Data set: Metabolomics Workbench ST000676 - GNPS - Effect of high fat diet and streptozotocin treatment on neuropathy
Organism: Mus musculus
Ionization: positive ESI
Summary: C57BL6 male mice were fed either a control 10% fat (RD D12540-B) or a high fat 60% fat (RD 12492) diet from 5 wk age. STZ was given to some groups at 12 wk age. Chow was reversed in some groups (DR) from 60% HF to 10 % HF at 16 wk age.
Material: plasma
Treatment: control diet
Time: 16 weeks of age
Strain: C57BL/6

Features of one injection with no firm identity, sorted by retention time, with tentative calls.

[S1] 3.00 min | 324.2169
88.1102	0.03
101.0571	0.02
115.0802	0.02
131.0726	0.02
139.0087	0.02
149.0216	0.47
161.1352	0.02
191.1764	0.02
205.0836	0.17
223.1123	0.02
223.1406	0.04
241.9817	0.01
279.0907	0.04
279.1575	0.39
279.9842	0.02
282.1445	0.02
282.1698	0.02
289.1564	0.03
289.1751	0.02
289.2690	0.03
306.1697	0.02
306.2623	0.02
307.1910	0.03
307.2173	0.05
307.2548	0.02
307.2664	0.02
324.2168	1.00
Tentative composition C18H30NO4+. This spectrum alone may not be enough to confirm it.

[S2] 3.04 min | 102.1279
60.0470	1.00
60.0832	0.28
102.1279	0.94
Tentative composition C6H16N+.

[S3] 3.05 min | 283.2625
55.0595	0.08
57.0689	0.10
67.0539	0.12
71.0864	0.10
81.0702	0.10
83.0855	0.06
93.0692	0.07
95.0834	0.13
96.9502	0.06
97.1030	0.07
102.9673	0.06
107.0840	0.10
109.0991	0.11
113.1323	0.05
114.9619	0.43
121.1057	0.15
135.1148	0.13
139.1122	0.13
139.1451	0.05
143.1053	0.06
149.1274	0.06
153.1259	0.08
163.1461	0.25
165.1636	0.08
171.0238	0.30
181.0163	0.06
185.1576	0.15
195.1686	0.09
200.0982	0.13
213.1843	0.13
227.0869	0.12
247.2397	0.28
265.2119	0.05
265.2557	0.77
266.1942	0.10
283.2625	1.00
Ion formula C18H35O2+; adduct and structure open.

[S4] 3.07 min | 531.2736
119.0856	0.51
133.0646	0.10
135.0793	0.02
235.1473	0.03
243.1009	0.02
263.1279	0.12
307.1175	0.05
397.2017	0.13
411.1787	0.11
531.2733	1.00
Small ions: 119.0856 C9H11+. Ranked ion formulas (unconfirmed): C33H39O6+, score 0.36.

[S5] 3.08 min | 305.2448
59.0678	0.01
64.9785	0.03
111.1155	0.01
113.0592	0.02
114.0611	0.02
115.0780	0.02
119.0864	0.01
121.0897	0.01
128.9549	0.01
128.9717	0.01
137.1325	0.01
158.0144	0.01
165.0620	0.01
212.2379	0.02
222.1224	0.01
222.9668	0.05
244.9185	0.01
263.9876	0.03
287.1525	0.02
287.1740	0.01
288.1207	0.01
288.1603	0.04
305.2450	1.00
Ion formula C18H34NaO2+; adduct and structure open. Another ion of the same compound would help confirm this.

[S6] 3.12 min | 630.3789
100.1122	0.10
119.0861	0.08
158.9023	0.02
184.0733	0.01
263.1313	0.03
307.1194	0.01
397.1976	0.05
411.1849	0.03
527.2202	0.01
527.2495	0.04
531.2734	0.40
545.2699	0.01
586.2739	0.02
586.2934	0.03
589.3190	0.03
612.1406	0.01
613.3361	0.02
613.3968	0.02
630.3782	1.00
Small ions: 119.0861 C9H11+, 100.1122 C6H14N+. Ranked ion formulas (unconfirmed): C39H52NO6+, score 0.18.

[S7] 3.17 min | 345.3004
57.0739	0.05
71.0868	0.07
85.1026	0.04
95.0860	0.03
98.9857	0.03
109.0999	0.05 [C8H13+]
123.1143	0.04
137.1334	0.04
229.1010	0.04
235.2407	0.05 [C17H31+ (C3H10O4 lost)]
253.2517	0.31 [C17H33O+ (C3H8O3 lost)]
271.2645	0.09 [C17H35O2+ (C3H6O2 lost)]
285.1664	0.04
327.2899	1.00 [C20H39O3+ (H2O lost)]
328.0805	0.18
328.1524	0.04
328.2952	0.04
345.3012	0.33 [precursor]
Tentatively the lipid MG 17:0 (C20H40O4, [M+H]+). Confidence 0.62.

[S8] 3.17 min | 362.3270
57.0722	0.03
71.0867	0.03
95.0853	0.04 [C7H11+]
253.2515	0.24 [C17H33O+ (C3H11NO3 lost)]
271.2616	0.06 [C17H35O2+ (C3H9NO2 lost)]
327.2888	1.00 [C20H39O3+ (H2O + NH3 lost)]
345.2996	0.60 [C20H41O4+ (NH3 lost)]
362.3244	0.19 [precursor]
Probably MG 17:0, C20H40O4, as [M+NH4]+. Confidence 0.83.

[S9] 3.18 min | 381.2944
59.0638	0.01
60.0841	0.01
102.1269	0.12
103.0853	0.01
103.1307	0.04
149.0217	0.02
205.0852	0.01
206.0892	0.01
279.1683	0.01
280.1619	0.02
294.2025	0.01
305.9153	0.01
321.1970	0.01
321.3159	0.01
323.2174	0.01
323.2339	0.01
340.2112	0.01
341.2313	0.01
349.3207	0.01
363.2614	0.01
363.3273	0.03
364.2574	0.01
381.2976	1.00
Small ions: 103.0853 C4H11N2O+, 102.1269 C6H16N+.

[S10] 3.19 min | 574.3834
104.1075	0.02
146.9815	0.02
149.0222	0.20 [C8H5O3+]
205.0849	0.18
279.1584	0.53
296.1869	0.02 [C16H26NO4+]
369.3383	0.03
515.3079	0.32 [C25H49NaO7P+ (C3H9N lost)]
574.3843	1.00 [precursor]
Likely formula C28H58NO7P ([M+Na]+, ion C28H58NNaO7P+). Likely class: Glycerophospholipids. Confidence 0.77.

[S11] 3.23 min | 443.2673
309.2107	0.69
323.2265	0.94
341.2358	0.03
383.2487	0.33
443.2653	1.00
Ranked ion formulas (unconfirmed): C29H35N2O2+, score 0.10.

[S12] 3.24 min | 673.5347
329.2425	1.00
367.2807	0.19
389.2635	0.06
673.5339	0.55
Ranked ion formulas (unconfirmed): C37H73N2O8+, score 0.15.

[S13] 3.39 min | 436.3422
57.0763	0.02
71.0863	0.02 [C5H11+]
88.1136	0.02
113.1346	0.02
149.0228	0.43 [C8H5O3+]
167.0327	0.09 [C8H7O4+]
195.1151	0.03
217.0552	0.06
261.0415	0.02
261.1459	0.04
279.1651	0.06
375.9328	0.02
377.1257	0.19
383.3293	0.04
391.2864	0.55 [C24H39O4+ (C2H7N lost)]
395.2951	0.04
401.2352	0.04
401.3412	0.02
418.3817	0.03
419.2816	0.03
419.3191	0.08
419.3557	0.02
419.3791	0.05
436.3420	1.00 [precursor]
Tentative composition C26H46NO4+. This spectrum alone may not be enough to confirm it. Confidence 0.60.

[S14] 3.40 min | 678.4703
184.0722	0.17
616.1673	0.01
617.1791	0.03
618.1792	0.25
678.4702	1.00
Tentative composition C35H69NO9P+.

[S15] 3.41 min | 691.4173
301.1407	0.33 [C16H22NaO4+]
413.2658	1.00
691.4142	0.42 [precursor]
Tentative composition C40H60NaO8+. Confidence 0.64.

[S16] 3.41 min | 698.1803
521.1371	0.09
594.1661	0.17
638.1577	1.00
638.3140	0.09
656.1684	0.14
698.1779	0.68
Precursor loses C2H2O to 656.1684, C2H4O2 to 638.1577.
